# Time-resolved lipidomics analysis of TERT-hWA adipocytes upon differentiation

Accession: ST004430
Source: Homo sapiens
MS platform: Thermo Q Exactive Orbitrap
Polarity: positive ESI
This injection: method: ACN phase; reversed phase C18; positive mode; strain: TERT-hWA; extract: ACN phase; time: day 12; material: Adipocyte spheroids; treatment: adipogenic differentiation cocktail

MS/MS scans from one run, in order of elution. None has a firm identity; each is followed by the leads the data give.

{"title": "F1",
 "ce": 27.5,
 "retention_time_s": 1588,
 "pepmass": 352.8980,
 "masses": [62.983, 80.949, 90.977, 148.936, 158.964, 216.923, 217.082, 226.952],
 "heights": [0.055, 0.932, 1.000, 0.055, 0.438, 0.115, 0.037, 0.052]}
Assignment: Likely inorganic or metal-containing ion. Confidence 0.80.

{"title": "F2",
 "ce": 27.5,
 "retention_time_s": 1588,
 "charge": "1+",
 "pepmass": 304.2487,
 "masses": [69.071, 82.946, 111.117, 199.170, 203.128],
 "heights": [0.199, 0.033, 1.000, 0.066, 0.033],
 "assignment": ["C5H9+", "", "C8H15+", "C12H23O2+", ""]}
Assignment: Likely 2,2,4-Trimethyl-1,3-pentadienol diisobutyrate, CC(C)C(=O)OCC(C)(C)C(OC(=O)C(C)C)C(C)C (C16H30O4, [M+NH4]+). Likely class: Carboxylic acids and derivatives. Confidence 0.88.
Chance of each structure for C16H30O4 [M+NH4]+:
  2,2,4-Trimethyl-1,3-pentadienol diisobutyrate, CC(C)C(=O)OCC(C)(C)C(OC(=O)C(C)C)C(C)C 88%
  (3-butanoyloxy-2,2,4-trimethylpentyl) butanoate, CCCC(=O)OCC(C)(C)C(OC(=O)CCC)C(C)C 4%
  other 8%

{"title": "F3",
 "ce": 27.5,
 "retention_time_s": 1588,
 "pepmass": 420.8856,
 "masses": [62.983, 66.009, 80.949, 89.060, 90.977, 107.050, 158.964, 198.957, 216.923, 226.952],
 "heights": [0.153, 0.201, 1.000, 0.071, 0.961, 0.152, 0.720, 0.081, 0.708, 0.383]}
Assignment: Likely inorganic or metal-containing ion. Confidence 0.80.

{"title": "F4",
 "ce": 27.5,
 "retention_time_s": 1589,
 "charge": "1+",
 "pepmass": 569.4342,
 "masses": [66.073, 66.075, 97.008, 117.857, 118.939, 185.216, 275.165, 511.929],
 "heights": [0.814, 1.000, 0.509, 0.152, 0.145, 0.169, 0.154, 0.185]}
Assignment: The ion is C35H62KO3+. Another ion of the same compound would help confirm this. Much of the strong signal is not assigned to this ion.

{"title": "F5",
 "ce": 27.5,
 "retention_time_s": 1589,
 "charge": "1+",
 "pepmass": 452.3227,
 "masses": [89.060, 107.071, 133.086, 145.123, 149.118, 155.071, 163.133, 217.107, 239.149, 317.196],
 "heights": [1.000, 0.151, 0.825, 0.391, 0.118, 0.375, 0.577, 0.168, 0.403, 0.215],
 "assignment": ["C4H9O2+", "C4H11O3+", "C6H13O3+", "C8H17O2+", "C7H17O3+", "C8H11O3+", "C8H19O3+", "C10H17O5+", "C10H23O6+", ""]}
Assignment: Likely Bis[2-(2-butoxyethoxy)ethyl] hexandioate, CCCCOCCOCCOC(=O)CCCCC(=O)OCCOCCOCCCC (C22H42O8, [M+NH4]+). Confidence 0.72.
Chance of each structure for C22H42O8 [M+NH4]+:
  Bis[2-(2-butoxyethoxy)ethyl] hexandioate, CCCCOCCOCCOC(=O)CCCCC(=O)OCCOCCOCCCC 72%
  other 28%

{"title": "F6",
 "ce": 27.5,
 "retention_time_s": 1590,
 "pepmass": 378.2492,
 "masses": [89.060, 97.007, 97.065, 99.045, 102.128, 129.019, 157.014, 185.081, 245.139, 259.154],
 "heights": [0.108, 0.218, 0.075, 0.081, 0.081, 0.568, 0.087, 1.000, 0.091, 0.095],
 "assignment": ["C4H9O2+", "", "C6H9O+", "C5H7O2+", "", "C5H5O4+", "C6H5O5+", "C9H13O4+", "C12H21O5+", "C13H23O5+"]}
Assignment: Likely Tributyl citrate, CCCCOC(=O)CC(O)(CC(=O)OCCCC)C(=O)OCCCC (C18H32O7, [M+NH4]+). Confidence 0.78.
Chance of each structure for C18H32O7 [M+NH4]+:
  Tributyl citrate, CCCCOC(=O)CC(O)(CC(=O)OCCCC)C(=O)OCCCC 78%
  tris(2-methylpropyl) 2-hydroxypropane-1,2,3-tricarboxylate, CC(C)COC(=O)CC(O)(CC(=O)OCC(C)C)C(=O)OCC(C)C 5%
  other 17%

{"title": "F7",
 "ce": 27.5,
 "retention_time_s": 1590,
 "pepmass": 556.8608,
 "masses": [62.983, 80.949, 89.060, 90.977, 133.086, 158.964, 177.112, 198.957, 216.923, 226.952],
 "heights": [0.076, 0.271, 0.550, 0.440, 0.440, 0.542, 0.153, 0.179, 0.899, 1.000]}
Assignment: Likely inorganic or metal-containing ion. Confidence 0.80.

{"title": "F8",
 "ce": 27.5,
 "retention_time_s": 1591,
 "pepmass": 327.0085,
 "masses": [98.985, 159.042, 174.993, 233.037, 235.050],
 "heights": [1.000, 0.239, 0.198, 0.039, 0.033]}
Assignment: Best ion formula, uncertain: C9H19Cl3O4P+.

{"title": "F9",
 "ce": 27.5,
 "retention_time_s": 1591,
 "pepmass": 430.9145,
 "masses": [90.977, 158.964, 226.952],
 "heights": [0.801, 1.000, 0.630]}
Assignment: Reads as salt cluster ion (C6H6O12Na7+). Confidence 0.84.

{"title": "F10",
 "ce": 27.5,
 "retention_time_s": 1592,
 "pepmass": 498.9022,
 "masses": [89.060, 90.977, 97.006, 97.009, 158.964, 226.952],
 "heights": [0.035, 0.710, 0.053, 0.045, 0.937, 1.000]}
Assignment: Reads as salt cluster ion (C7H3O10F6Na6+). Confidence 0.96.

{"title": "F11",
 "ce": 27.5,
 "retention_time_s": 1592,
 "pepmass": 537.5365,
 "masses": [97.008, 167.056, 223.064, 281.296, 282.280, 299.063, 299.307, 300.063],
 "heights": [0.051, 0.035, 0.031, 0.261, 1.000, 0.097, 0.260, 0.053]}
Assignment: Ranked ion formulas (unconfirmed): C34H69N2O2+, score 0.52. Top candidate: [M+H]+ of C34H68N2O2. Under C34H69N2O2+: fragments: 299.307 C18H39N2O+, 282.280 C18H36NO+, 281.296 C18H37N2+. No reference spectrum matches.

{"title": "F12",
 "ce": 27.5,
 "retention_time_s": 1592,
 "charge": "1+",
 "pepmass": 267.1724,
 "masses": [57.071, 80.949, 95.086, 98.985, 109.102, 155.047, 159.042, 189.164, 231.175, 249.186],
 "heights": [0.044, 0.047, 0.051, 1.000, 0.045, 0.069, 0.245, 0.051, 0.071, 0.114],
 "assignment": ["C4H9+", "", "C7H11+", "H4O4P+", "C8H13+", "C4H12O4P+", "", "", "", ""]}
Assignment: [M+H]+ of C12H27O4P; best candidate, uncertain: Tributyl phosphate, CCCCOP(=O)(OCCCC)OCCCC. This scan alone may not settle the call. Confidence 0.55. The spectrum may be mixed.
Chance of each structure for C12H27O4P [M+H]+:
  Tributyl phosphate, CCCCOP(=O)(OCCCC)OCCCC 55%
  Triisobutyl phosphate, CC(C)COP(=O)(OCC(C)C)OCC(C)C 5%
  other 40%

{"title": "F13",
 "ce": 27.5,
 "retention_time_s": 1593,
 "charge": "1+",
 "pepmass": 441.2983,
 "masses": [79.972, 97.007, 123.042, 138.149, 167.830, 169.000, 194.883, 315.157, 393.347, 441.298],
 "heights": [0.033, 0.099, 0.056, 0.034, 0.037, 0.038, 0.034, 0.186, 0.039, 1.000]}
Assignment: The ion is C26H42NaO4+. Another ion of the same compound would help confirm this.

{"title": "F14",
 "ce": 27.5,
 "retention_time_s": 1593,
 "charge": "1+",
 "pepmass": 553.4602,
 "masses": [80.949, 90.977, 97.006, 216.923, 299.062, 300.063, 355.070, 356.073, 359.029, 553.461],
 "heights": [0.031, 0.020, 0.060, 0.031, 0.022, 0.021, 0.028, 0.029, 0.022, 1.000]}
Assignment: The ion is C35H62NaO3+. Another ion of the same compound would help confirm this.

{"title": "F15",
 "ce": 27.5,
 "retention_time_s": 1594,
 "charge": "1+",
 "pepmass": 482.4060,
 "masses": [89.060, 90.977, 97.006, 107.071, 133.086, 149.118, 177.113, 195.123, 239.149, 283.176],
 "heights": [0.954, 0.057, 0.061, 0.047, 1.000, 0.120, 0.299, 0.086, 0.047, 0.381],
 "assignment": ["", "", "", "C4H11O3+", "", "C7H17O3+", "", "C8H19O5+", "C10H23O6+", "C12H27O7+"]}
Assignment: C25H56NO7+; most likely C25H52O7 as [M+NH4]+. No structure assigned. Confidence 0.90.
Chance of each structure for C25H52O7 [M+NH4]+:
  CCCCCCCCCCCCCOCCOCCOCCOCCOCCOCCO 27%
  CCCCCCCCCCCC(C)OCCOCCOCCOCCOCCOCCO (in silico) 8%
  other 65%

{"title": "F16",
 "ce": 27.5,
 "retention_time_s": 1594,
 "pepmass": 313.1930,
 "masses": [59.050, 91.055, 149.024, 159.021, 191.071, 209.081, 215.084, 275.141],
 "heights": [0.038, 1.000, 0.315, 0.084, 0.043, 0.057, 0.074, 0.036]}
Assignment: Low-mass fragments fit 91.055 C7H7+. Possible markers: 91.055 (benzyl or tropylium). Ranked ion formulas (unconfirmed): C17H30O3P+, score 0.33. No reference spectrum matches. The spectrum may be mixed.

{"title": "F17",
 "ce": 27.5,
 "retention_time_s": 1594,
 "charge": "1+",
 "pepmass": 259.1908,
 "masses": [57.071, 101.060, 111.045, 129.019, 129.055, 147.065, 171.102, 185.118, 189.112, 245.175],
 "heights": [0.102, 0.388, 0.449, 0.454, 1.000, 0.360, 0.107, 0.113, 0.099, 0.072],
 "assignment": ["C4H9+", "C5H9O2+", "C6H7O2+", "", "C6H9O3+", "C6H11O4+", "C9H15O3+ (C5H12O lost)", "C10H17O3+ (C4H10O lost)", "C9H17O4+ (C5H10 lost)", "C13H25O4+ (CH2 lost)"]}
Assignment: C14H27O4+; most likely C14H26O4 as [M+H]+. No structure assigned. Confidence 1.00.
Chance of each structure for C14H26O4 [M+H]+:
  Diisobutyl adipate, CC(C)COC(=O)CCCCC(=O)OCC(C)C 30%
  dibutyladipate, CCCCOC(=O)CCCCC(=O)OCCCC 21%
  other 49%

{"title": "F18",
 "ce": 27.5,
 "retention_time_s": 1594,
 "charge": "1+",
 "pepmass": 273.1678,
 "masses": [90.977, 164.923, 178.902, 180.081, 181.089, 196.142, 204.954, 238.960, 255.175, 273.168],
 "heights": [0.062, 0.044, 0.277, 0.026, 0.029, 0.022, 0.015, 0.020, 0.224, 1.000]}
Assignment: The ion is C12H26NaO5+. Another ion of the same compound would help confirm this. The spectrum may be mixed.

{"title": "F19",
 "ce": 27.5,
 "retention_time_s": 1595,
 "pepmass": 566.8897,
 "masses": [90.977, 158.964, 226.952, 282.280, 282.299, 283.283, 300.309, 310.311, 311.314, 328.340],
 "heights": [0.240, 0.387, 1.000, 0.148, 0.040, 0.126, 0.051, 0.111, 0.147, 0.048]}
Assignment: Reads as salt cluster ion (C8O8F12Na5+). Confidence 0.82.

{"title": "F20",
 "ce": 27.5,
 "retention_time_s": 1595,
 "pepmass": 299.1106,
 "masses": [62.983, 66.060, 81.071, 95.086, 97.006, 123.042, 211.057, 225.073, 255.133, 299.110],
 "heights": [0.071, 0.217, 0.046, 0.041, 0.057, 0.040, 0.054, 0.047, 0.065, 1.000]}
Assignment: C12H20NaO7+; most likely C12H20O7 as [M+Na]+. No structure assigned.

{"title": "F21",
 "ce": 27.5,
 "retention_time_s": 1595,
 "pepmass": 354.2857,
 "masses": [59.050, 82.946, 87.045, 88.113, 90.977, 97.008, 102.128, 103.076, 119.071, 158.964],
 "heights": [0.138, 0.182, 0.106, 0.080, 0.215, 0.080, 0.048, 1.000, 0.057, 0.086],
 "assignment": ["C3H7O+", "", "C4H7O2+", "", "", "", "", "C5H11O2+", "C5H11O3+", ""]}
Assignment: [M+NH4]+ of C17H36O6; best candidate, uncertain: CCCCOCCOCCOCOCCOCCOCCCC. Confidence 0.61.
Chance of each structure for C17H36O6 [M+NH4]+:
  CCCCOCCOCCOCOCCOCCOCCCC 61%
  other 39%

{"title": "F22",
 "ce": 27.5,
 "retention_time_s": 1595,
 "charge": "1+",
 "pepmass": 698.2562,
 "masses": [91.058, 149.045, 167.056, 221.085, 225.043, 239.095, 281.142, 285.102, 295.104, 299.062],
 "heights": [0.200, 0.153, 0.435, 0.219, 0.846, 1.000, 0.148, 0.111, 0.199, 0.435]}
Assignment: Likely siloxane background ion. Confidence 0.95.

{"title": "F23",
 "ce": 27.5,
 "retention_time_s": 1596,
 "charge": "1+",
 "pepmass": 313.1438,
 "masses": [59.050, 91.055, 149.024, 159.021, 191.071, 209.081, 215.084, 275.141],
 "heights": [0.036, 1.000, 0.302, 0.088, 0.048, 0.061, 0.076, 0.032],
 "assignment": ["", "C7H7+", "C8H5O3+", "", "C11H11O3+", "C11H13O4+", "", ""]}
Assignment: [M+H]+ of C19H20O4; probably Benzyl butyl phthalate, CCCCOC(=O)c1ccccc1C(=O)OCc1ccccc1 or a near isomer. Confidence 0.83.
Chance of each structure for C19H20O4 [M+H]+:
  Benzyl butyl phthalate, CCCCOC(=O)c1ccccc1C(=O)OCc1ccccc1 83%
  other 17%

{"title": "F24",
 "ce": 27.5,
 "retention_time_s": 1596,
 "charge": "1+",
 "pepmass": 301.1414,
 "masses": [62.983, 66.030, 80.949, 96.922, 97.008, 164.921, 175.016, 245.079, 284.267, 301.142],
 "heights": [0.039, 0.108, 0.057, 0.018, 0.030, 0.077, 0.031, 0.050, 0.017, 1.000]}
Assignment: Best ion formula, uncertain: C16H22NaO4+.

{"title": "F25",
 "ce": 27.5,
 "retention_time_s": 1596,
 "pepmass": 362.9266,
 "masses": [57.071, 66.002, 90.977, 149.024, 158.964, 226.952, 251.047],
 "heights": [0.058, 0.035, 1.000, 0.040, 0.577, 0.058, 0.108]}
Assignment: Reads as salt cluster ion (C5H5O10Na6+). Confidence 0.94.

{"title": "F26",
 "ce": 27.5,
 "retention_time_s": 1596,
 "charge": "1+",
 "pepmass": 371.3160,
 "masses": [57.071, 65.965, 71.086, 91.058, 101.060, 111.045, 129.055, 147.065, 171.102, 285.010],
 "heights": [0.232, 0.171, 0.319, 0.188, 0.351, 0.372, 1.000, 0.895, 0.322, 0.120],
 "assignment": ["C4H9+", "", "C5H11+", "", "C5H9O2+", "C6H7O2+", "C6H9O3+", "C6H11O4+", "C9H15O3+", ""]}
Assignment: Likely Di(2-ethylhexyl) adipate, CCCCC(CC)COC(=O)CCCCC(=O)OCC(CC)CCCC (C22H42O4, [M+H]+). Likely class: Fatty Acyls. Confidence 0.86.
Chance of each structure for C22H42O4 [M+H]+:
  Di(2-ethylhexyl) adipate, CCCCC(CC)COC(=O)CCCCC(=O)OCC(CC)CCCC 86%
  other 14%

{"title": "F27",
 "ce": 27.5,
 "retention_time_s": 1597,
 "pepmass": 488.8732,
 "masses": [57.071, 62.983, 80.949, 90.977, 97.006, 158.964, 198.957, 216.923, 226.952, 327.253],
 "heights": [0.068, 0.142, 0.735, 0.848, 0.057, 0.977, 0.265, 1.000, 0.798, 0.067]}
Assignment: Likely inorganic or metal-containing ion. Confidence 0.80.

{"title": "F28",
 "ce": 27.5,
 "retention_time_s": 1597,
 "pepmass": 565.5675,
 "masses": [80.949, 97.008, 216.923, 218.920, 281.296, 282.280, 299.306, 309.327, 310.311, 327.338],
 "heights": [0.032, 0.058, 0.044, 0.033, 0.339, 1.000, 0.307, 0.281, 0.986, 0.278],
 "assignment": ["", "", "", "", "C18H37N2+", "C18H36NO+", "C18H39N2O+", "C20H41N2+", "C20H40NO+", "C20H43N2O+"]}
Assignment: [M+H]+ of C36H72N2O2; probably N-[2-(hexadecanoylamino)ethyl]octadecanamide, CCCCCCCCCCCCCCCCCC(=O)NCCNC(=O)CCCCCCCCCCCCCCC or a near isomer. Confidence 0.72.
Chance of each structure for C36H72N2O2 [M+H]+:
  N-[2-(hexadecanoylamino)ethyl]octadecanamide, CCCCCCCCCCCCCCCCCC(=O)NCCNC(=O)CCCCCCCCCCCCCCC 72%
  other 28%

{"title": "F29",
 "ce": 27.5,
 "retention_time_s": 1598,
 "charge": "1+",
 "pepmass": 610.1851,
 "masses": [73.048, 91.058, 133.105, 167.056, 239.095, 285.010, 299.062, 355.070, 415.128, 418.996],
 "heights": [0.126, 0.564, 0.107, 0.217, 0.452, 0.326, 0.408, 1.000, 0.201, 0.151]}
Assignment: Likely siloxane background ion. Confidence 0.95.

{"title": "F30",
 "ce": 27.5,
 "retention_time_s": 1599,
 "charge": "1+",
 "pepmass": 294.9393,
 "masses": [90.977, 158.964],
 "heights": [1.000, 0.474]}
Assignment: Likely inorganic or metal-containing ion. Confidence 0.80.

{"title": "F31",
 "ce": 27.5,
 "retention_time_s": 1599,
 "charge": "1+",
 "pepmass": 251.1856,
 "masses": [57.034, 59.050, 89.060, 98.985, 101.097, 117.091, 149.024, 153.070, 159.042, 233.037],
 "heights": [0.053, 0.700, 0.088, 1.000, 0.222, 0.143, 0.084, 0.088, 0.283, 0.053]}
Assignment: C12H27O5+; most likely C12H26O5 as [M+H]+. No structure assigned. The spectrum may be mixed.

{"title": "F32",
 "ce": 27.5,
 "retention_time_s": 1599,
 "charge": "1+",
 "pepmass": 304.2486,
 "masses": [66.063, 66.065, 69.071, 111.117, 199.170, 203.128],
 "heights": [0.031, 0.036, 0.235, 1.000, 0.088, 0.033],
 "assignment": ["", "", "C5H9+", "C8H15+", "C12H23O2+", ""]}
Assignment: Likely 2,2,4-Trimethyl-1,3-pentadienol diisobutyrate, CC(C)C(=O)OCC(C)(C)C(OC(=O)C(C)C)C(C)C (C16H30O4, [M+NH4]+). Confidence 0.88.
Chance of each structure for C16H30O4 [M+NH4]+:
  2,2,4-Trimethyl-1,3-pentadienol diisobutyrate, CC(C)C(=O)OCC(C)(C)C(OC(=O)C(C)C)C(C)C 88%
  (3-butanoyloxy-2,2,4-trimethylpentyl) butanoate, CCCC(=O)OCC(C)(C)C(OC(=O)CCC)C(C)C 4%
  other 8%

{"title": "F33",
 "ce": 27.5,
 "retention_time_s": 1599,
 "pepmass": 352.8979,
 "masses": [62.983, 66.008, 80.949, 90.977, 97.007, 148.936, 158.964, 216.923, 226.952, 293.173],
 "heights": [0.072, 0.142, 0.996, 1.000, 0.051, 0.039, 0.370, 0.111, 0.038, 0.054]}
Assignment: Likely inorganic or metal-containing ion. Confidence 0.80.

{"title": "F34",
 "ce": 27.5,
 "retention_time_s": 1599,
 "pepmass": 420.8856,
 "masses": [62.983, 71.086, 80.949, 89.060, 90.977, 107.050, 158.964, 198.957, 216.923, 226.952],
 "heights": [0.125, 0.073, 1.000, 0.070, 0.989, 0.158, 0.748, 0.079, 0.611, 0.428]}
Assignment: Likely inorganic or metal-containing ion. Confidence 0.80.
